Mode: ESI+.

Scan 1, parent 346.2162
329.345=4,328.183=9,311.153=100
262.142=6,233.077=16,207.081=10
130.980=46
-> Tentative composition C24H28NO+. A better scan would help confirm this. Much of the strong signal is not assigned to this ion. tR 16.8 min.

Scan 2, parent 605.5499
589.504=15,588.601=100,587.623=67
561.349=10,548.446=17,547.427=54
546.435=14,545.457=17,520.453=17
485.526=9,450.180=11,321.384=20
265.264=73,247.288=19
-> Ion formula C39H73O4+; adduct and structure open. A better scan would help confirm this. tR 17.5 min.

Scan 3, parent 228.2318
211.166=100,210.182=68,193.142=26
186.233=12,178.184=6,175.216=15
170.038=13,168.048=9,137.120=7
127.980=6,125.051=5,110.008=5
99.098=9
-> Tentative composition C14H30NO+. tR 17.0 min.

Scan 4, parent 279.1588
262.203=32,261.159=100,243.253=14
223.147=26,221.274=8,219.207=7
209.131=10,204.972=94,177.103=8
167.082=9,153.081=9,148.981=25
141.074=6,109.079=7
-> Tentative composition C16H23O4+. A better scan would help confirm this. Much of the strong signal is not assigned to this ion. tR 17.1 min.

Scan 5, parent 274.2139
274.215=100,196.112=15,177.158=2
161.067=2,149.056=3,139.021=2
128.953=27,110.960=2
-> Ion formula C16H29NNaO+; adduct and structure open. This ion alone may not settle the call. tR 17.9 min.

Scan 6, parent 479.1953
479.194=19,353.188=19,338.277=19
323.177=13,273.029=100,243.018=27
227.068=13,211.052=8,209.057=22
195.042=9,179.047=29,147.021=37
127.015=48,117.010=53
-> C21H37O8P2+; most likely C21H36O8P2 as [M+H]+. No structure assigned. Confidence 0.81. tR 16.4 min.
Peaks:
  m/z 479.194 C21H37O8P2+ (precursor)
  m/z 353.188 C19H30O4P+
  m/z 323.177 C18H28O3P+
  m/z 273.029 C7H15O7P2+
  m/z 243.018 C6H13O6P2+
  m/z 211.052 C10H12O3P+
  m/z 209.057 C7H14O5P+
  m/z 195.042 C6H12O5P+
  m/z 179.047 C6H12O4P+
  m/z 147.021 C5H8O3P+
  m/z 127.015 C2H8O4P+
Possible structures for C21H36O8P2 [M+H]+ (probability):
  COP(=O)(OC)OCC1(CO)COP(Oc2ccc(C(C)(C)C)cc2C(C)(C)C)OC1 (in silico) 0.13
  none of these 0.87

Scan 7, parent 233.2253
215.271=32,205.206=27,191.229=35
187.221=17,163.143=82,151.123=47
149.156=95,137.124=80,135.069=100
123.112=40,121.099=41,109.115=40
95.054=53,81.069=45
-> Ion formula C17H29+; adduct and structure open. A better scan would help confirm this. Much of the strong signal is not assigned to this ion. tR 18.6 min.

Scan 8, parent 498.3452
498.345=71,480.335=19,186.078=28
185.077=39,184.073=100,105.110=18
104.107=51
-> Tentative composition C24H51NO7P+. The selected precursor is its M+2 isotope peak. Confidence 0.78. tR 18.8 min.

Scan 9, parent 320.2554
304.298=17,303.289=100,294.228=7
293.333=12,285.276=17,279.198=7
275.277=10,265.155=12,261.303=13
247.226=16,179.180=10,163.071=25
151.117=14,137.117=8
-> Tentative composition C18H35NNaO2+. This ion alone may not settle the call. tR 16.3 min.

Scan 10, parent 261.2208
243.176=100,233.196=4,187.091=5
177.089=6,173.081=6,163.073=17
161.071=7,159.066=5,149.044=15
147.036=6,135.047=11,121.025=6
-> Ion formula C18H29O+; adduct and structure open. A better scan would help confirm this. Much of the strong signal is not assigned to this ion. tR 18.9 min.

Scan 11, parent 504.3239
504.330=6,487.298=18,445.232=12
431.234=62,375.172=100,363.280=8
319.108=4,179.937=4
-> Tentative composition C29H47NO4P+. Confidence 0.59. tR 16.7 min.
Peaks:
  m/z 487.298 C29H44O4P+ (loss of NH3)
  m/z 431.234 C25H36O4P+ (loss of C4H11N)
  m/z 375.172 C21H28O4P+
  m/z 319.108 C17H20O4P+
Possible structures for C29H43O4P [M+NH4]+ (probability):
  CC(C)(C)c1cc2c(c(C(C)(C)C)c1)OP(=O)(O)Oc1c(cc(C(C)(C)C)cc1C(C)(C)C)C2 0.47
  none of these 0.53

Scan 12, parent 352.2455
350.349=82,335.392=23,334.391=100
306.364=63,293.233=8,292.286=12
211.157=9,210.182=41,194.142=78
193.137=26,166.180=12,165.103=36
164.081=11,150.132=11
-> Tentative composition C18H35NNaO4+. A better scan would help confirm this. Much of the strong signal is not assigned to this ion. tR 17.9 min.

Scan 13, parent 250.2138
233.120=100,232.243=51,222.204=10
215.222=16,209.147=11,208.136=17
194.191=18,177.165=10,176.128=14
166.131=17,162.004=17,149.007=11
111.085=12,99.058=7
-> Tentative composition C14H29NNaO+. This ion alone may not settle the call. tR 17.5 min.

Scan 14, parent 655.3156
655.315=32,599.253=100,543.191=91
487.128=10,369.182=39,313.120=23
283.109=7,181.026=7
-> Losses from the precursor: C4H8 to 599.253. Tentative formulas, best first: C40H44N2NaO5+ (score 0.18, explains 100%). tR 17.1 min.

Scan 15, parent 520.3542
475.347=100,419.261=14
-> Tentative composition C30H51NO4P+. A better scan would help confirm this. Much of the strong signal is not assigned to this ion. tR 19.2 min.

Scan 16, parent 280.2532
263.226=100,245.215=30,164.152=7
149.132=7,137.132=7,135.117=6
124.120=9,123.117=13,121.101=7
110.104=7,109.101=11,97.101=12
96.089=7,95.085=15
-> Losses from the precursor: NH3 to 263.226. tR 18.2 min.

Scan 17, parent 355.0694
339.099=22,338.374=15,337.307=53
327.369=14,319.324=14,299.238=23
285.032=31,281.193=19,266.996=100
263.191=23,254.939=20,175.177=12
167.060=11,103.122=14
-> Likely siloxane background ion. A better scan would help confirm this. Confidence 0.93. tR 16.6 min.

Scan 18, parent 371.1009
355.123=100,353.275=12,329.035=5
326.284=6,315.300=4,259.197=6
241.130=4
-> Likely siloxane background ion. A better scan would help confirm this. Confidence 0.93. tR 16.6 min.

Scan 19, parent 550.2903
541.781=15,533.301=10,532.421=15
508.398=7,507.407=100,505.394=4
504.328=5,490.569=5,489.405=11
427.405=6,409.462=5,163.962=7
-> Ion formula C27H46NNaO7P+; adduct and structure open. A better scan would help confirm this. Much of the strong signal is not assigned to this ion. tR 17.3 min.

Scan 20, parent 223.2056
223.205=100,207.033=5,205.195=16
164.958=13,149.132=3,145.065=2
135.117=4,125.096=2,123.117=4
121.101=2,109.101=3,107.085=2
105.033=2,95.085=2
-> C15H27O+; most likely C15H26O as [M+H]+. No structure assigned. Confidence 0.79. tR 17.6 min.
Peaks:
  m/z 223.205 C15H27O+ (precursor)
  m/z 205.195 C15H25+ (loss of H2O)
  m/z 149.132 C11H17+ (loss of C4H10O)
  m/z 135.117 C10H15+ (loss of C5H12O)
  m/z 125.096 C8H13O+ (loss of C7H14)
  m/z 123.117 C9H15+
  m/z 121.101 C9H13+
  m/z 109.101 C8H13+
  m/z 107.085 C8H11+
  m/z 95.085 C7H11+

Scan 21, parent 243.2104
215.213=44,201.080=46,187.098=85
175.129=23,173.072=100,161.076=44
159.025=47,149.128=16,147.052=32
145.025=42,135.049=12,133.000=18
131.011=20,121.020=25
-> Ion formula C18H27+; adduct and structure open. A better scan would help confirm this. Much of the strong signal is not assigned to this ion. tR 19.1 min.

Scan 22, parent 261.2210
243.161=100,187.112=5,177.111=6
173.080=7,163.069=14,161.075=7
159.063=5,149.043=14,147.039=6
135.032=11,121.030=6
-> Ion formula C18H29O+; adduct and structure open. A better scan would help confirm this. Much of the strong signal is not assigned to this ion. tR 17.9 min.

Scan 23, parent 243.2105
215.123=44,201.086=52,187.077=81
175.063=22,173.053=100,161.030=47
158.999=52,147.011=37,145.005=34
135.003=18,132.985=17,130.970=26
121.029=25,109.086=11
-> Tentative composition C18H27+. This ion alone may not settle the call. Much of the strong signal is not assigned to this ion. tR 18.0 min.

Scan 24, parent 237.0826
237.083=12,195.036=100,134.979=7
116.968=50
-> Likely calcium adduct ion: CaC8H21O3S+. Confidence 0.93. tR 18.4 min.

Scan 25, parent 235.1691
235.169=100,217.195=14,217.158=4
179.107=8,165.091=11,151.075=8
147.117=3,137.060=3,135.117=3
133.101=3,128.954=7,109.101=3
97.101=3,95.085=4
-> C15H23O2+; most likely C15H22O2 as [M+H]+. No structure assigned. Confidence 0.93. tR 18.0 min.
Peaks:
  m/z 235.169 C15H23O2+ (precursor)
  m/z 217.158 C15H21O+ (loss of H2O)
  m/z 179.107 C11H15O2+ (loss of C4H8)
  m/z 165.091 C10H13O2+ (loss of C5H10)
  m/z 151.075 C9H11O2+ (loss of C6H12)
  m/z 147.117 C11H15+ (loss of C4H8O2)
  m/z 137.060 C8H9O2+ (loss of C7H14)
  m/z 135.117 C10H15+
  m/z 133.101 C10H13+
  m/z 109.101 C8H13+
  m/z 97.101 C7H13+
  m/z 95.085 C7H11+

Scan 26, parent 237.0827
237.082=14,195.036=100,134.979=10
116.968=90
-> Likely calcium adduct ion: CaC8H21O3S+. Confidence 0.93. tR 16.3 min.

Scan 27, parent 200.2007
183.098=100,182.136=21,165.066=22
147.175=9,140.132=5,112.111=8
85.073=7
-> Tentative composition C12H26NO+. A better scan would help confirm this. Much of the strong signal is not assigned to this ion. tR 17.7 min.

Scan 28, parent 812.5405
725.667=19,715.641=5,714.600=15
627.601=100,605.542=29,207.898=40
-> Tentative composition C44H79NO10P+. A better scan would help confirm this. tR 17.5 min.

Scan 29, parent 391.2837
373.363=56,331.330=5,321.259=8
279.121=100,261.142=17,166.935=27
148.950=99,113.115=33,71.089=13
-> Ion formula C24H39O4+; adduct and structure open. A better scan would help confirm this. Much of the strong signal is not assigned to this ion. tR 18.6 min.

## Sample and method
Organism: Homo sapiens
Acquired on: LTQ Orbitrap Velos
Sample: method: lipidomics, positive mode; treatment: icMERS-CoV infection; material: Calu-3 2B4 cells; time: 24 hours
Project: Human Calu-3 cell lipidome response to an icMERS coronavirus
